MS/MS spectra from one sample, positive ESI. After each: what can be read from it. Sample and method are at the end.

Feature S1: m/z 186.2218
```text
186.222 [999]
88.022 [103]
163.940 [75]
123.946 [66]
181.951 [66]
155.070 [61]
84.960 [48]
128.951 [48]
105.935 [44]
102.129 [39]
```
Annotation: Ion formula probably C12H28N+. May be an in-source fragment. Retention 251 s.

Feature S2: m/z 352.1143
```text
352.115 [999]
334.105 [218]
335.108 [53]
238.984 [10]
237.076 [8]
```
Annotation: Ion formula C18H19NNaO5+; adduct and structure open. A better scan would help confirm this. Estimated probability 0.92. Retention 248 s.
Assigned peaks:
  334.105 C18H17NNaO4+ loss of H2O
  352.115 precursor

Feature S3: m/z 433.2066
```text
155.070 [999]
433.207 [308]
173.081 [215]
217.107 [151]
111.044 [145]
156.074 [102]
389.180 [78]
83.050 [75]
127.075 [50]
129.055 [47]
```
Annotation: Tentatively 1,4,7,14,17,20-hexaoxacyclohexacosane-8,13,21,26-tetrone, O=C1CCCCC(=O)OCCOCCOC(=O)CCCCC(=O)OCCOCCO1 (C20H32O10, [M+H]+). Class: Carboxylic acids and derivatives. Estimated probability 0.67. Retention 249 s.
Possible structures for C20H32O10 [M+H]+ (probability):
  1,4,7,14,17,20-hexaoxacyclohexacosane-8,13,21,26-tetrone, O=C1CCCCC(=O)OCCOCCOC(=O)CCCCC(=O)OCCOCCO1 67%
  none of these 33%
Assigned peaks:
  83.050 C5H7O+
  111.044 C6H7O2+
  127.075 C7H11O2+
  129.055 C6H9O3+
  155.070 C8H11O3+
  173.081 C8H13O4+
  217.107 C10H17O5+
  389.180 C18H29O9+ loss of C2H4O
  433.207 precursor

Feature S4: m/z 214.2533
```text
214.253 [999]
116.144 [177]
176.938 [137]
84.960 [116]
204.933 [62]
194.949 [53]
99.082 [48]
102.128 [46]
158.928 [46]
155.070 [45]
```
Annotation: Ion formula probably C14H32N+. A better scan would help confirm this. Retention 254 s.

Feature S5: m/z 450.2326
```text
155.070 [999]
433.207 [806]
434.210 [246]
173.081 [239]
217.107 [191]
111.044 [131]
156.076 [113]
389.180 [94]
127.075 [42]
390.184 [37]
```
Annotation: Likely 1,4,7,14,17,20-hexaoxacyclohexacosane-8,13,21,26-tetrone, O=C1CCCCC(=O)OCCOCCOC(=O)CCCCC(=O)OCCOCCO1 (C20H32O10, [M+NH4]+). Class: Carboxylic acids and derivatives. Estimated probability 0.74. Retention 245 s.
Possible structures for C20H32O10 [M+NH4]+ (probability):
  1,4,7,14,17,20-hexaoxacyclohexacosane-8,13,21,26-tetrone, O=C1CCCCC(=O)OCCOCCOC(=O)CCCCC(=O)OCCOCCO1 74%
  none of these 26%
Assigned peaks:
  111.044 C6H7O2+
  127.075 C7H11O2+
  155.070 C8H11O3+
  173.081 C8H13O4+
  217.107 C10H17O5+
  389.180 C18H29O9+ loss of C2H7NO
  433.207 C20H33O10+ loss of NH3

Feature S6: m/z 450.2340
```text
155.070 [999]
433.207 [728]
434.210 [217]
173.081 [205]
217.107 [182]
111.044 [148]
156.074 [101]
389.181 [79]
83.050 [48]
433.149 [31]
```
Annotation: Likely 1,4,7,14,17,20-hexaoxacyclohexacosane-8,13,21,26-tetrone, O=C1CCCCC(=O)OCCOCCOC(=O)CCCCC(=O)OCCOCCO1 (C20H32O10, [M+NH4]+). Class: Carboxylic acids and derivatives. Estimated probability 0.74. Retention 250 s.
Possible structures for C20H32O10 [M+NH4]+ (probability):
  1,4,7,14,17,20-hexaoxacyclohexacosane-8,13,21,26-tetrone, O=C1CCCCC(=O)OCCOCCOC(=O)CCCCC(=O)OCCOCCO1 74%
  none of these 26%
Assigned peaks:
  83.050 C5H7O+
  111.044 C6H7O2+
  155.070 C8H11O3+
  173.081 C8H13O4+
  217.107 C10H17O5+
  389.181 C18H29O9+ loss of C2H7NO
  433.207 C20H33O10+ loss of NH3

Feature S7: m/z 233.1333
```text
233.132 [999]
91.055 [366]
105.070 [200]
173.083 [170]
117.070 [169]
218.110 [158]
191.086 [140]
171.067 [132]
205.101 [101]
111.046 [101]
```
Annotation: Ion formula probably C18H17+. May be an in-source fragment. Estimated probability 0.70. Retention 247 s.
Assigned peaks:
  91.055 C7H7+
  105.070 C8H9+
  117.070 C9H9+
  191.086 C15H11+ loss of C3H6
  205.101 C16H13+ loss of C2H4
  233.132 precursor

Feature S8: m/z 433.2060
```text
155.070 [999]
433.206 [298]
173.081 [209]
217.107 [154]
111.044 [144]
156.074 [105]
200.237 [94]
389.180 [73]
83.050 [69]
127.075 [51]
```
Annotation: Tentatively 1,4,7,14,17,20-hexaoxacyclohexacosane-8,13,21,26-tetrone, O=C1CCCCC(=O)OCCOCCOC(=O)CCCCC(=O)OCCOCCO1 (C20H32O10, [M+H]+). Class: Carboxylic acids and derivatives. Estimated probability 0.67. Retention 243 s.
Possible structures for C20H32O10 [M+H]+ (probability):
  1,4,7,14,17,20-hexaoxacyclohexacosane-8,13,21,26-tetrone, O=C1CCCCC(=O)OCCOCCOC(=O)CCCCC(=O)OCCOCCO1 67%
  none of these 33%
Assigned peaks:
  83.050 C5H7O+
  111.044 C6H7O2+
  127.075 C7H11O2+
  155.070 C8H11O3+
  173.081 C8H13O4+
  217.107 C10H17O5+
  389.180 C18H29O9+ loss of C2H4O
  433.206 precursor

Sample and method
Instrument: Q Exactive
Study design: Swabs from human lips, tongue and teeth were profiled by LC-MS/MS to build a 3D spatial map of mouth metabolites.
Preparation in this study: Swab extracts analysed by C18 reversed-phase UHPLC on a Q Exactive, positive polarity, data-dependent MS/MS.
Method: C18 RP-UHPLC, Q Exactive, positive mode
Run type: standard
Data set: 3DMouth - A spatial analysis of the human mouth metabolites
Keywords: Human, Swab, Mouth, Teeth
